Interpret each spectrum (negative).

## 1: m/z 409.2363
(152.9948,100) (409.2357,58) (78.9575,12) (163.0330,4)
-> Ion formula C19H38O7P-; adduct and structure open. A better scan would help confirm this. It comes off at 3.6 min. Collision energy 21.5.

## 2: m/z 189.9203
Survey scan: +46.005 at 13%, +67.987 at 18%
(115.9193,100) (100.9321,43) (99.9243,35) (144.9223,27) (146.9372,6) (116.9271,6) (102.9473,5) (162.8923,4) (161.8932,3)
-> Likely inorganic or metal-containing ion. Confidence 0.80. It comes off at 3.6 min. Collision energy 21.5.

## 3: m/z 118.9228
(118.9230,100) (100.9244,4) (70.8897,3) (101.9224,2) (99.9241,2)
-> Likely inorganic or metal-containing ion. Confidence 0.80. It comes off at 3.6 min. Collision energy 21.5.

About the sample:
Species: Solanum lycopersicum
Acquired on: Thermo Q Exactive Plus Orbitrap
Sample metadata: treatment: hypoxia (48 h waterlogging); material: roots; extract: isopropanol/chloroform/methanol lipid extraction; strain: Moneymaker; method: C30 reversed phase, negative mode; chromatography: Reversed phase; Thermo Accucore C30 (150 x 2.1mm,2.6um)
Title: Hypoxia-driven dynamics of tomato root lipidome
